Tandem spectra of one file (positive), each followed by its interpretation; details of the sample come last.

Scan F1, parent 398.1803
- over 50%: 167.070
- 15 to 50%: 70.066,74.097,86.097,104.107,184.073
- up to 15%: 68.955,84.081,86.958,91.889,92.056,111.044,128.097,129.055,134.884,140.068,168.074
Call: Best ion formula, uncertain: C19H28NO8+. RT 2.2 min.
Peak formulas, by exact mass: 111.044 C6H7O2+ | 129.055 C6H9O3+ | 167.070 C9H11O3+ | 184.073 C9H12O4+•

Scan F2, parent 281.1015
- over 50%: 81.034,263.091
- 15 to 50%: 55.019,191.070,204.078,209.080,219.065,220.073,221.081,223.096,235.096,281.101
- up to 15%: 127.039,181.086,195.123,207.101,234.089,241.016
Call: C14H17O6+; most likely C14H16O6 as [M+H]+. No structure assigned. RT 2.2 min.
Peak formulas, by exact mass: 55.019 C3H3O+ | 81.034 C5H5O+ | 127.039 C6H7O3+ | 181.086 C10H13O3+ | 191.070 C11H11O3+ | 204.078 C12H12O3+• | 209.080 C11H13O4+ | 219.065 C12H11O4+ | 220.073 C12H12O4+• | 221.081 C12H13O4+ | 223.096 C12H15O4+ | 234.089 C13H14O4+• | 263.091 C14H15O5+ | 281.101 precursor

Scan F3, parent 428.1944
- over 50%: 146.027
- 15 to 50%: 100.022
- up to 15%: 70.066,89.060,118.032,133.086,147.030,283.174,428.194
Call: C17H34NO9S+; most likely C17H33NO9S as [M+H]+. No structure assigned. RT 2.2 min.
Candidates for C17H33NO9S [M+H]+, with the chance of each: O=C(O)C1CSC(COCCOCCOCCOCCOCCOCCO)N1 (in silico), p=0.22 | something else, p=0.78
Peak formulas, by exact mass: 70.066 C4H8N+ | 89.060 C4H9O2+ | 100.022 C4H6NS+ | 118.032 C4H8NOS+ | 133.086 C6H13O3+ | 146.027 C5H8NO2S+ | 428.194 precursor

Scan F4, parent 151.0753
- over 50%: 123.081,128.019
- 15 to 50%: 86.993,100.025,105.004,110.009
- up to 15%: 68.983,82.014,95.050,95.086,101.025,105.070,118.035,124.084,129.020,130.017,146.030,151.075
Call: Composition C9H11O2+; not identified further. Some main peaks are unassigned, so the spectrum may be mixed. RT 2.3 min.

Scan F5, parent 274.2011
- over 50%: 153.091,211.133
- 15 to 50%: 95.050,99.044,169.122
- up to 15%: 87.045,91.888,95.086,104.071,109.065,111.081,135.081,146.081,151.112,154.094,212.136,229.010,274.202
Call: Best ion formula, uncertain: C14H28NO4+. RT 2.3 min.
Peak formulas, by exact mass: 87.045 C4H7O2+ | 95.050 C6H7O+ | 95.086 C7H11+ | 99.044 C5H7O2+ | 109.065 C7H9O+ | 111.081 C7H11O+ | 135.081 C9H11O+ | 169.122 C10H17O2+ | 211.133 C12H19O3+ | 274.202 precursor

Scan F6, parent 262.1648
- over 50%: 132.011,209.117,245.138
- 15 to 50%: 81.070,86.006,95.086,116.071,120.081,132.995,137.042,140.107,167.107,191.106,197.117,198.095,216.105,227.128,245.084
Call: Best ion formula, uncertain: C12H24NO5+. RT 2.3 min.
Peak formulas, by exact mass: 81.070 C6H9+ | 95.086 C7H11+ | 167.107 C10H15O2+ | 191.106 C12H15O2+ | 197.117 C11H17O3+ | 209.117 C12H17O3+ | 227.128 C12H19O4+ | 245.138 C12H21O5+

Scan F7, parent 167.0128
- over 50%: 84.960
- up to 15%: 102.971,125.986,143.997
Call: Reads as inorganic or metal-containing ion. RT 2.3 min.

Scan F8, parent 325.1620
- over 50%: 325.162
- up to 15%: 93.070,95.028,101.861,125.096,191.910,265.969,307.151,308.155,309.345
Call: Best ion formula, uncertain: C15H26NaO6+. RT 2.4 min.

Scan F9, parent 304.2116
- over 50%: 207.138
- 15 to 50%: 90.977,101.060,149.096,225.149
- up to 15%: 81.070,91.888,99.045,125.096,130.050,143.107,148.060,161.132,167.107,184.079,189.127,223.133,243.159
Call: Best ion formula, uncertain: C15H30NO5+. RT 2.4 min.
Peak formulas, by exact mass: 81.070 C6H9+ | 99.045 C5H7O2+ | 101.060 C5H9O2+ | 125.096 C8H13O+ | 130.050 C5H8NO3+ | 143.107 C8H15O2+ | 148.060 C5H10NO4+ | 149.096 C10H13O+ | 161.132 C12H17+ | 167.107 C10H15O2+ | 189.127 C13H17O+ | 207.138 C13H19O2+ | 223.133 C13H19O3+ | 225.149 C13H21O3+ | 243.159 C13H23O4+

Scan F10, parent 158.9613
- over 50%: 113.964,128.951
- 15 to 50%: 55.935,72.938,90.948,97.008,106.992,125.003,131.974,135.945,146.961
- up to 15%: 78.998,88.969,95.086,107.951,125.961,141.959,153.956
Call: Reads as inorganic or metal-containing ion. RT 2.4 min.

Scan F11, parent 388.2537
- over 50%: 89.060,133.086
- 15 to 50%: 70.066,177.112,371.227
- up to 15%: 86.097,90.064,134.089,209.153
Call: Likely Octaethylene glycol, OCCOCCOCCOCCOCCOCCOCCOCCO (C16H34O9, [M+NH4]+). Likely class: Organooxygen compounds. RT 2.4 min.
Candidates for C16H34O9 [M+NH4]+, with the chance of each: Octaethylene glycol, OCCOCCOCCOCCOCCOCCOCCOCCO, p=0.88 | something else, p=0.12
Peak formulas, by exact mass: 89.060 C4H9O2+ | 133.086 C6H13O3+ | 177.112 C8H17O4+ | 209.153 C13H21O2+

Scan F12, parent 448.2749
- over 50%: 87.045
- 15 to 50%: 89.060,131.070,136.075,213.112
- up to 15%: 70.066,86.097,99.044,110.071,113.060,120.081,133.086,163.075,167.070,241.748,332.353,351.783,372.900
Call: Small ions: 133.086 C6H13O3+, 131.070 C6H11O3+, 120.081 C8H10N+, 113.060 C6H9O2+, 110.071 C5H8N3+, 99.044 C5H7O2+, 89.060 C4H9O2+, 87.045 C4H7O2+, 86.097 C5H12N+. RT 2.4 min.

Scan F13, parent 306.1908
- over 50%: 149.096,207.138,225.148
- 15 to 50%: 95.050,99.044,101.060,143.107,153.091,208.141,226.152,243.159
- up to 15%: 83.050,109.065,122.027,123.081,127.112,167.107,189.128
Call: C14H28NO6+; most likely C14H24O6 as [M+NH4]+. No structure assigned. RT 2.4 min.
Peak formulas, by exact mass: 83.050 C5H7O+ | 95.050 C6H7O+ | 99.044 C5H7O2+ | 101.060 C5H9O2+ | 109.065 C7H9O+ | 123.081 C8H11O+ | 127.112 C8H15O+ | 143.107 C8H15O2+ | 149.096 C10H13O+ | 153.091 C9H13O2+ | 167.107 C10H15O2+ | 189.128 C13H17O+ | 207.138 C13H19O2+ | 225.148 C13H21O3+ | 243.159 C13H23O4+

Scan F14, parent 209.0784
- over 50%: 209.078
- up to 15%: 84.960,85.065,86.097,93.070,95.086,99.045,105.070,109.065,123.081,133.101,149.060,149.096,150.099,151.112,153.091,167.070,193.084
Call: Small ions: 123.081 C8H11O+, 109.065 C7H9O+, 99.045 C5H7O2+, 95.086 C7H11+, 93.070 C7H9+, 85.065 C5H9O+. RT 2.4 min.

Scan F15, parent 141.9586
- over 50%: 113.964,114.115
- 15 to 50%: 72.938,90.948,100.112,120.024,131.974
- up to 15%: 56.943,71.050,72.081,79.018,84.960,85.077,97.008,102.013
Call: Reads as inorganic or metal-containing ion. RT 2.4 min.

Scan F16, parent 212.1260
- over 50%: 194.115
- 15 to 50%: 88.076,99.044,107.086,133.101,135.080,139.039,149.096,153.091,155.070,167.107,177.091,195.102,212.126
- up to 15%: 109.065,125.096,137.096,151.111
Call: Neutral losses: H2O to 194.115, H2O + NH3 to 177.091. Small ions: 135.080 C9H11O+, 88.076 C4H10NO+. RT 2.5 min.

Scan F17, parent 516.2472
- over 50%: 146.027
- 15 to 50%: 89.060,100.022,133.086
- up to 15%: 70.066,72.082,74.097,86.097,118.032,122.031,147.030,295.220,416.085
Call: Tentative formulas, best first: C21H42NO11S+ (56% of fragment height). Small ions: 133.086 C6H13O3+, 89.060 C4H9O2+, 86.097 C5H12N+. RT 2.5 min.

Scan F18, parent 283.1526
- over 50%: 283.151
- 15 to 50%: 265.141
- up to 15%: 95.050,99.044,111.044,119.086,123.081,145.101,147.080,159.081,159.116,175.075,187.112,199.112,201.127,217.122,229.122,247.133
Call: Neutral losses: 2 H2O to 247.133, 3 H2O to 229.122. Small ions: 147.080 C10H11O+, 145.101 C11H13+, 123.081 C8H11O+, 119.086 C9H11+, 111.044 C6H7O2+, 99.044 C5H7O2+, 95.050 C6H7O+. RT 2.5 min.

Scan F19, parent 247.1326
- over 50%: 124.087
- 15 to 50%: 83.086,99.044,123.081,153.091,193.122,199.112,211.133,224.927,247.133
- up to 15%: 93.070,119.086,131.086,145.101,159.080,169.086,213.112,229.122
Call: Composition C15H19O3+; not identified further. RT 2.5 min.
Peak formulas, by exact mass: 83.086 C6H11+ | 93.070 C7H9+ | 99.044 C5H7O2+ | 119.086 C9H11+ | 123.081 C8H11O+ | 131.086 C10H11+ | 145.101 C11H13+ | 153.091 C9H13O2+ | 159.080 C11H11O+ | 169.086 C9H13O3+ | 193.122 C12H17O2+ | 199.112 C14H15O+ | 247.133 precursor

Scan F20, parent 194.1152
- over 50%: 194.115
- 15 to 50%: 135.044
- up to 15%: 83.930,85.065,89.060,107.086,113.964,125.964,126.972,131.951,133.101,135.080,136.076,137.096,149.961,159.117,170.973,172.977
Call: Reads as inorganic or metal-containing ion. A better scan would help confirm this. RT 2.5 min.

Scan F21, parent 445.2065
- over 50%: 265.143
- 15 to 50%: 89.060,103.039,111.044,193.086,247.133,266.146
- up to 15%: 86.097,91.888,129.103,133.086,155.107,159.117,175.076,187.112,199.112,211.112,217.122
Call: Neutral losses: C6H12O6 to 265.143. Small ions: 159.117 C12H15+, 155.107 C9H15O2+, 133.086 C6H13O3+, 129.103 C6H13N2O+, 111.044 C6H7O2+, 103.039 C4H7O3+, 89.060 C4H9O2+, 86.097 C5H12N+. RT 2.5 min.

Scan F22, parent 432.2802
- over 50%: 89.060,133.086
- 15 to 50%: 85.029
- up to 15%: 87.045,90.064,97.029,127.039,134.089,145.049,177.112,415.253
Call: Tentatively Nonaethylene glycol, OCCOCCOCCOCCOCCOCCOCCOCCOCCO (C18H38O10, [M+NH4]+). Likely class: Organooxygen compounds. RT 2.5 min.
Candidates for C18H38O10 [M+NH4]+, with the chance of each: Nonaethylene glycol, OCCOCCOCCOCCOCCOCCOCCOCCOCCO, p=0.68 | something else, p=0.32
Peak formulas, by exact mass: 85.029 C4H5O2+ | 87.045 C4H7O2+ | 89.060 C4H9O2+ | 97.029 C5H5O2+ | 127.039 C6H7O3+ | 133.086 C6H13O3+ | 145.049 C6H9O4+ | 177.112 C8H17O4+

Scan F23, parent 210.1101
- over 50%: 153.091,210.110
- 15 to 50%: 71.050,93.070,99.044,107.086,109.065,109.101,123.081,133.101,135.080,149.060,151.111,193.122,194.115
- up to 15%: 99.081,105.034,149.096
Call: Best ion formula, uncertain: C9H17NNaO3+. Another ion of the same compound would help confirm this. RT 2.5 min.
Peak formulas, by exact mass: 71.050 C4H7O+ | 93.070 C7H9+ | 99.044 C5H7O2+ | 99.081 C6H11O+ | 105.034 C7H5O+ | 107.086 C8H11+ | 109.065 C7H9O+ | 109.101 C8H13+ | 123.081 C8H11O+ | 135.080 C9H11O+ | 153.091 C9H13O2+ | 210.110 precursor

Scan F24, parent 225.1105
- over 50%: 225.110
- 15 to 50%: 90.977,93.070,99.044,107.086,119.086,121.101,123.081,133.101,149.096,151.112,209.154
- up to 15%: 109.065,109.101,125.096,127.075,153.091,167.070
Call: Neutral losses: C2H2O3 to 151.112. Small ions: 151.112 C10H15O+, 149.096 C10H13O+, 133.101 C10H13+, 127.075 C7H11O2+, 125.096 C8H13O+, 123.081 C8H11O+, 121.101 C9H13+, 119.086 C9H11+, 109.101 C8H13+, 109.065 C7H9O+, 107.086 C8H11+, 99.044 C5H7O2+. RT 2.5 min.

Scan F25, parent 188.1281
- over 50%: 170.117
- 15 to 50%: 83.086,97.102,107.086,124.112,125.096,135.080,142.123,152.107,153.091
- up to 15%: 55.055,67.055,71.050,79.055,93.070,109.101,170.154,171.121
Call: Tentatively 9-amino-9-oxononanoic acid, NC(=O)CCCCCCCC(=O)O (C9H17NO3, [M+H]+). Likely class: Fatty Acyls. RT 2.5 min.
Candidates for C9H17NO3 [M+H]+, with the chance of each: 9-amino-9-oxononanoic acid, NC(=O)CCCCCCCC(=O)O, p=0.51 | 8-amino-7-oxononanoic acid, CC(N)C(=O)CCCCCC(=O)O, p=0.07 | 8-amino-2-methyl-8-oxooctanoic acid, CC(CCCCCC(N)=O)C(=O)O, p=0.05 | something else, p=0.37
Peak formulas, by exact mass: 55.055 C4H7+ | 67.055 C5H7+ | 71.050 C4H7O+ | 79.055 C6H7+ | 83.086 C6H11+ | 93.070 C7H9+ | 97.102 C7H13+ | 107.086 C8H11+ | 109.101 C8H13+ | 124.112 C8H14N+ | 125.096 C8H13O+ | 135.080 C9H11O+ | 142.123 C8H16NO+ | 152.107 C9H14NO+ | 153.091 C9H13O2+ | 170.117 C9H16NO2+

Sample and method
Sample origin: Homo sapiens
Mass spectrometer: Q Exactive
Study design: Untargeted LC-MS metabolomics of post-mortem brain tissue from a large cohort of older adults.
Material: brain tissue
Title: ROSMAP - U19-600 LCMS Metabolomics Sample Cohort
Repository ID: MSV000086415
